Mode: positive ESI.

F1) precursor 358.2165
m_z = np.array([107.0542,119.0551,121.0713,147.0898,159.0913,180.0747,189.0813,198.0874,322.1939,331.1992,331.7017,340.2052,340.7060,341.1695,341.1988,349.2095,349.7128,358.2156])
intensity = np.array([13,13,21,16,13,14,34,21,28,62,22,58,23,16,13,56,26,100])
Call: Precursor loses H2O to 340.2052, 2 H2O to 322.1939. Retention time: 3.5 min.

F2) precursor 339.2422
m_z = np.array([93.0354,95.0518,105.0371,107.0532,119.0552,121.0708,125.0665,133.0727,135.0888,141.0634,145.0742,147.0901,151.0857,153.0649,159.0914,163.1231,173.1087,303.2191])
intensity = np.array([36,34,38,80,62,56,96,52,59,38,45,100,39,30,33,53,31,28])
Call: By mass alone: 163.1231 C10H15N2+. Retention time: 3.4 min.

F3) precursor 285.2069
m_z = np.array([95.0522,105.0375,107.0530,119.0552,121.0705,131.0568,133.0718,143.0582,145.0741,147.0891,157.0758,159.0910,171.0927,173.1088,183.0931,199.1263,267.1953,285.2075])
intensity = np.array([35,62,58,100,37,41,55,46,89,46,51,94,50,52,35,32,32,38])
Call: Precursor loses H2O to 267.1953. By mass alone: 157.0758 C10H9N2+. Retention time: 3.4 min.

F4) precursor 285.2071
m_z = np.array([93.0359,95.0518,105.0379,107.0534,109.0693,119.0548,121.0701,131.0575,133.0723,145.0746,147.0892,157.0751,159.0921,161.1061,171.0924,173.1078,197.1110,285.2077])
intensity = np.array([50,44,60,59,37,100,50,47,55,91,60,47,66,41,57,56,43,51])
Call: Unassigned. Retention time: 3.4 min.

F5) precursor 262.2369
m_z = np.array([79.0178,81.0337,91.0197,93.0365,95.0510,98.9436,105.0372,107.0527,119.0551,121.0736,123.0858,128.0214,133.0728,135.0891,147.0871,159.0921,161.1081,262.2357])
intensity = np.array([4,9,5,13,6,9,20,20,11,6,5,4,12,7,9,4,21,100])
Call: Unknown. Retention time: 3.3 min.

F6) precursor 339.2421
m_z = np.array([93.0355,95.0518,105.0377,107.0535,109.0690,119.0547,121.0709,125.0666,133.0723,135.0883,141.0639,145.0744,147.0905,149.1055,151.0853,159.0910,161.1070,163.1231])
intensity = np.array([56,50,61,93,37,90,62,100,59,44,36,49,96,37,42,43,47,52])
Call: By mass alone: 163.1231 C10H15N2+. Retention time: 3.4 min.

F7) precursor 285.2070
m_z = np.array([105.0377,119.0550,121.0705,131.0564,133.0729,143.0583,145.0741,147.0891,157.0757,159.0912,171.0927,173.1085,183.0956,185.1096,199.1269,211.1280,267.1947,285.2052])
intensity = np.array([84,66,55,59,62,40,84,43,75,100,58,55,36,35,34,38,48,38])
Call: By mass alone: 157.0757 C10H9N2+. Retention time: 3.3 min.

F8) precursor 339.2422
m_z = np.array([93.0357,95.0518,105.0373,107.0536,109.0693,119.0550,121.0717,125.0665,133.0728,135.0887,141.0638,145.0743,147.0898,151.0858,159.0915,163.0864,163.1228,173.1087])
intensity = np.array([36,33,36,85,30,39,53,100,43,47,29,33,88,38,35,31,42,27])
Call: By mass alone: 163.1228 C10H15N2+. Retention time: 3.3 min.

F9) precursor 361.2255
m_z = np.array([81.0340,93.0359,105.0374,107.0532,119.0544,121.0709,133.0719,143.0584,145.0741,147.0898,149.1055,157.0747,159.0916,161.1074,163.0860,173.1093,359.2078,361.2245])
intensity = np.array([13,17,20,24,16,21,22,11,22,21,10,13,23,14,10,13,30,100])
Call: By mass alone: 81.0340 C5H5O+. Retention time: 3.5 min.

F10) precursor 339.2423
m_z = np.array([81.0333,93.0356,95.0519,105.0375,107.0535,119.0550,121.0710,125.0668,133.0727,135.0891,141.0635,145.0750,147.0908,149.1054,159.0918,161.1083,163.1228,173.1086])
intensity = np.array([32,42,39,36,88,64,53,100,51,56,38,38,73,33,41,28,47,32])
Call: By mass alone: 163.1228 C10H15N2+, 81.0333 C5H5O+. Retention time: 3.4 min.

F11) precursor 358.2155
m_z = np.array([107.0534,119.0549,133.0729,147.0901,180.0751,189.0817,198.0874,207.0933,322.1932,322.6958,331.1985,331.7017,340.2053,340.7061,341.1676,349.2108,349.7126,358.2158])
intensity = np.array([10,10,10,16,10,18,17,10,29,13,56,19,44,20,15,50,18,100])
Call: Precursor loses H2O to 340.2053, 2 H2O to 322.1932. Retention time: 3.4 min.

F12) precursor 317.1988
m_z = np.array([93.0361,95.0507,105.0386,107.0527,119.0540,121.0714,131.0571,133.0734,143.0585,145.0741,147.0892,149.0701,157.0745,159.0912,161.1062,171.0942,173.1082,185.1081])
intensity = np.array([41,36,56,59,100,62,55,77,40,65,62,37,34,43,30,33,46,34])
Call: Unassigned. Retention time: 3.3 min.

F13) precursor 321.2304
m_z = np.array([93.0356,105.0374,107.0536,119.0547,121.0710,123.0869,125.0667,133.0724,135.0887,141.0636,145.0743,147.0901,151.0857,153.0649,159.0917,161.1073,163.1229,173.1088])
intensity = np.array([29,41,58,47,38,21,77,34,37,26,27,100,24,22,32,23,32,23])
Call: By mass alone: 163.1229 C10H15N2+. Retention time: 3.4 min.

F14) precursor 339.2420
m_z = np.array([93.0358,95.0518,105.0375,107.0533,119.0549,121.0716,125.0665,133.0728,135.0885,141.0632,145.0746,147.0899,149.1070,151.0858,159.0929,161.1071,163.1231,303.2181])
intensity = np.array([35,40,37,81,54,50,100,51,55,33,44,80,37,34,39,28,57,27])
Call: By mass alone: 163.1231 C10H15N2+, 149.1070 C9H13N2+. Retention time: 3.5 min.

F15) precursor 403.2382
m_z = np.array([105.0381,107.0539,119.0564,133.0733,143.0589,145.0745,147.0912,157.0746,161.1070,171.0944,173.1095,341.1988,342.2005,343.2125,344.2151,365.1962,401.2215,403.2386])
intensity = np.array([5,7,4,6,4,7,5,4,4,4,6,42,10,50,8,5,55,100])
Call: No annotation. Retention time: 3.5 min.

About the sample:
Sample origin: Sarcophyton glaucum
Acquired on: maXis
Study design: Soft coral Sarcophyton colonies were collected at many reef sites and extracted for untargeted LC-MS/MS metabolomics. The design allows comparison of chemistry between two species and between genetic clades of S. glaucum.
Run details: genotype: clade D; extract: dichloromethane-methanol (1:1); latitude and longitude as deposited: 7.34 N, 134.43 E; method: C18 reverse phase, ESI positive, maXis; material: soft coral tissue, dried
Study: Sarcophyton coral samples from Palau
